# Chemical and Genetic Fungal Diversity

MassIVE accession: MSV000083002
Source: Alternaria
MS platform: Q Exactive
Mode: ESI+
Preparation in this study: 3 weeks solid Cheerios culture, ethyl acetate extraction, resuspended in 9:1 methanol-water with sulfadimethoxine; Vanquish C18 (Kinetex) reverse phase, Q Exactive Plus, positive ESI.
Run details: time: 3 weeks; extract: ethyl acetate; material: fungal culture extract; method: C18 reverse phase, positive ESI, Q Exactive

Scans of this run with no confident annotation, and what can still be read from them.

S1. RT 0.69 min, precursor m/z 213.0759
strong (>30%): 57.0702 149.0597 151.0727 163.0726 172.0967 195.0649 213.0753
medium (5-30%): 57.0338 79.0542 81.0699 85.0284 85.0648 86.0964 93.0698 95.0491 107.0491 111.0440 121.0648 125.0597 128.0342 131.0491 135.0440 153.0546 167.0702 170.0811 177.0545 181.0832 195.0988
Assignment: Likely formula C10H12O5 ([M+H]+, ion C10H13O5+).
Peak formulas, by exact mass: 57.0338: C3H5O+; 57.0702: C4H9+; 79.0542: C6H7+; 81.0699: C6H9+; 85.0284: C4H5O2+; 85.0648: C5H9O+; 93.0698: C7H9+; 95.0491: C6H7O+; 107.0491: C7H7O+; 111.0440: C6H7O2+; 121.0648: C8H9O+; 125.0597: C7H9O2+; 131.0491: C9H7O+; 135.0440: C8H7O2+; 149.0597: C9H9O2+; 153.0546: C8H9O3+; 167.0702: C9H11O3+; 177.0545: C10H9O3+; 195.0649: C10H11O4+; 213.0753: precursor

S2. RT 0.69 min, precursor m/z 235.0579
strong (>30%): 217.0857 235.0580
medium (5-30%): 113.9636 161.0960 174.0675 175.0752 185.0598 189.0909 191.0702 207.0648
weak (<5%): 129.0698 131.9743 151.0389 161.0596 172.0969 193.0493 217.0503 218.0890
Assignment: Composition C10H12NaO5+; not identified further. Another ion of the same compound would help confirm this.

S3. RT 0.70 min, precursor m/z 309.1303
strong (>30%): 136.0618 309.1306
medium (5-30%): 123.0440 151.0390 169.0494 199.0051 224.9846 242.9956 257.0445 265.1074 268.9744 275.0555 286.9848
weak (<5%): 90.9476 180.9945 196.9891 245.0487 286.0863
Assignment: Likely formula C12H16N6O4 ([M+H]+, ion C12H17N6O4+). This scan alone may not settle the call.
Peak formulas, by exact mass: 123.0440: C7H7O2+; 136.0618: C5H6N5+; 151.0390: C8H7O3+; 169.0494: C8H9O4+; 309.1306: precursor
Structure candidates for C12H16N6O4 [M+H]+, most likely first: 0.22 NECA, CCNC(=O)C1OC(n2cnc3c(N)ncnc32)C(O)C1O; 0.78 other

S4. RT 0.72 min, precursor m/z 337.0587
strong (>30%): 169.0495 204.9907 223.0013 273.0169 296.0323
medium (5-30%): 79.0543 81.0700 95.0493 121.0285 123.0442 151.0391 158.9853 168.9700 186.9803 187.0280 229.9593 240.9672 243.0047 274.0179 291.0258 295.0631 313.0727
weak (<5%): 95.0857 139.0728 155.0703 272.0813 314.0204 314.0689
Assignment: By mass alone: 169.0495 C8H9O4+, 123.0442 C7H7O2+, 95.0493 C6H7O+, 81.0700 C6H9+, 79.0543 C6H7+. No confident formula. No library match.

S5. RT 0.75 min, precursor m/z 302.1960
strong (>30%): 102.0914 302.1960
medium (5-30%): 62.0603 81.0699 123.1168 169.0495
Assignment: [M+H]+ of C15H27NO5; best candidate, uncertain: CC1(C)CC(OC(=O)CCC(=O)O)CC(C)(C)N1CCO.
Peak formulas, by exact mass: 62.0603: C2H8NO+; 81.0699: C6H9+; 102.0914: C5H12NO+; 123.1168: C9H15+; 302.1960: precursor
Structure candidates for C15H27NO5 [M+H]+, most likely first: 0.64 CC1(C)CC(OC(=O)CCC(=O)O)CC(C)(C)N1CCO; 0.05 CC1(C)CC(O)CC(C)(C)N1CCOC(=O)CCC(=O)O; 0.04 CCON1C(C)(C)CC(OC(=O)CCC(=O)O)CC1(C)C; 0.03 CC(O)N1C(C)(C)CC(OC(=O)CCC(=O)O)CC1(C)C; 0.24 other

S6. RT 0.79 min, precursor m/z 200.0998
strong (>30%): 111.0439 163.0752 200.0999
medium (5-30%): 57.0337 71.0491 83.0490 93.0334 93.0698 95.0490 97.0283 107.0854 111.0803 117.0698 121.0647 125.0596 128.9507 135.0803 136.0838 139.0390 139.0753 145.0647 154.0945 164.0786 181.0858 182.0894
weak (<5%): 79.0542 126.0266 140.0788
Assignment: Likely formula C10H14O4 ([M+H]+, ion C10H15O4+). What was isolated is the M+1 isotope of that ion.

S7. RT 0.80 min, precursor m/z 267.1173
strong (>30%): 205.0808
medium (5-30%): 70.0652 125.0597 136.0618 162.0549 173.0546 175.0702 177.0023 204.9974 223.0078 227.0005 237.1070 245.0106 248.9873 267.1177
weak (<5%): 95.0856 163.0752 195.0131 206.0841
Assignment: Ion formula probably C8H16N6NaO3+.
Peak formulas, by exact mass: 70.0652: C4H8N+; 136.0618: C5H6N5+; 205.0808: C6H10N6NaO+; 237.1070: C7H14N6NaO2+; 267.1177: precursor
Structure candidates for C8H16N6O3 [M+Na]+, most likely first: 0.20 COCN(COC)c1nc(N)nc(NCO)n1; 0.11 COCNc1nc(NCO)nc(NCOC)n1; 0.07 COCNc1nc(N)nc(N(CO)COC)n1; 0.62 other

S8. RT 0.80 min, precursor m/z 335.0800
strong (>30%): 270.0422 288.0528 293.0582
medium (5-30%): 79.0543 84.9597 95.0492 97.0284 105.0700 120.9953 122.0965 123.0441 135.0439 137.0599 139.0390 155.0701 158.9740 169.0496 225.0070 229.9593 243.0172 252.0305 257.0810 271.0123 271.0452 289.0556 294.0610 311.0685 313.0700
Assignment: Reads as metal adduct ion.

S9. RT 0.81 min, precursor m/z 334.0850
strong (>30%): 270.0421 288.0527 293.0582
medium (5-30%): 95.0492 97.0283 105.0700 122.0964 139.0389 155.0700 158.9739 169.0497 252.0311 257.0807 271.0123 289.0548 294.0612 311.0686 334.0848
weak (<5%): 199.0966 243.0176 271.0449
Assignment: By mass alone: 169.0497 C8H9O4+, 155.0700 C8H11O3+, 139.0389 C7H7O3+, 122.0964 C8H12N+, 105.0700 C8H9+, 97.0283 C5H5O2+, 95.0492 C6H7O+. No confident formula. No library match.

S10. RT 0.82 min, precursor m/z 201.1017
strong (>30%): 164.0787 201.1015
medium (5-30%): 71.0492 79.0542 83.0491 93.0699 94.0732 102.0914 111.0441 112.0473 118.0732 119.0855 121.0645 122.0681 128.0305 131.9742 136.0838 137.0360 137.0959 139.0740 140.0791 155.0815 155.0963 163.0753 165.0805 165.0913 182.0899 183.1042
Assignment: Composition C12H13N2O+; not identified further. This scan alone may not settle the call.

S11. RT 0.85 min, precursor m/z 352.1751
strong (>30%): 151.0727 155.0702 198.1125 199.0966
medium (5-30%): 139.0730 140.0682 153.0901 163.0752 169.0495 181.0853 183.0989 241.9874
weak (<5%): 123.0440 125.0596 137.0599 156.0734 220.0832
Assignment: Ion formula probably C18H26NO6+.
Peak formulas, by exact mass: 123.0440: C7H7O2+; 125.0596: C7H9O2+; 137.0599: C8H9O2+; 153.0901: C9H13O2+; 155.0702: C8H11O3+; 163.0752: C10H11O2+; 169.0495: C8H9O4+; 181.0853: C10H13O3+; 198.1125: C10H16NO3+; 199.0966: C10H15O4+

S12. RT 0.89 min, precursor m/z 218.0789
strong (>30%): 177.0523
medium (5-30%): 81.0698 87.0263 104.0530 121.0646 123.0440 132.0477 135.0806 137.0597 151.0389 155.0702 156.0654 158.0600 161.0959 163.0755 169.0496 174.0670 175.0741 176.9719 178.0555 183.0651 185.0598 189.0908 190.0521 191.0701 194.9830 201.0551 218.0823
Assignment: Likely formula C10H13NO3 ([M+Na]+, ion C10H13NNaO3+).
Peak formulas, by exact mass: 81.0698: C6H9+; 121.0646: C8H9O+; 123.0440: C7H7O2+; 135.0806: C9H11O+; 137.0597: C8H9O2+; 151.0389: C8H7O3+; 155.0702: C8H11O3+; 156.0654: C7H10NO3+; 158.0600: C10H8NO+; 163.0755: C10H11O2+; 177.0523: C8H10NaO3+

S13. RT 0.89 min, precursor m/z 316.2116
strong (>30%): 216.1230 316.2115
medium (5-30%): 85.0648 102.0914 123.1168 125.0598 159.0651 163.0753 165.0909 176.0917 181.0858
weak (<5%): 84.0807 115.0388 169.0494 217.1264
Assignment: [M+H]+ of C16H29NO5; best candidate, uncertain: COC(=O)CCC(=O)OCCN1C(C)(C)CC(O)CC1(C)C.
Peak formulas, by exact mass: 84.0807: C5H10N+; 85.0648: C5H9O+; 102.0914: C5H12NO+; 115.0388: C5H7O3+; 123.1168: C9H15+; 125.0598: C7H9O2+; 159.0651: C7H11O4+; 163.0753: C10H11O2+; 165.0909: C10H13O2+; 169.0494: C8H9O4+; 176.0917: C7H14NO4+; 216.1230: C10H18NO4+; 316.2115: precursor
Structure candidates for C16H29NO5 [M+H]+, most likely first: 0.63 COC(=O)CCC(=O)OCCN1C(C)(C)CC(O)CC1(C)C; 0.06 C=C(CC(=O)OC)OOCCN1C(C)(C)CC(O)CC1(C)C; 0.03 COC(=O)CCC(=O)OCCN1C(C)(C)CCC(O)C1(C)C; 0.28 other

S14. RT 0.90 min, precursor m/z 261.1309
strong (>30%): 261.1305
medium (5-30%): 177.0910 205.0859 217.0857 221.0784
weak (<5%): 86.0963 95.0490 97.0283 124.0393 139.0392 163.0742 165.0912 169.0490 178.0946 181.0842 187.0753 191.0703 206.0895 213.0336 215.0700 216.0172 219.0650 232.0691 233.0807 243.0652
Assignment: Composition C10H22NaO6+; not identified further. Another ion of the same compound would help confirm this.

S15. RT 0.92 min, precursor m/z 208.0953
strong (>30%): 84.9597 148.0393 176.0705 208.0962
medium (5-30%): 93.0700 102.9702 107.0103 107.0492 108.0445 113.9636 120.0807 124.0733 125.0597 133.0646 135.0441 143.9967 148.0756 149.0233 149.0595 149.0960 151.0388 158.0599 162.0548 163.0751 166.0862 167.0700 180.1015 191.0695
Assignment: Losses from the precursor: NH3 to 191.0695, CO to 180.1015. By mass alone: 149.0960 C10H13O+, 125.0597 C7H9O2+, 120.0807 C8H10N+, 108.0445 C6H6NO+, 107.0492 C7H7O+, 93.0700 C7H9+. No confident formula. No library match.
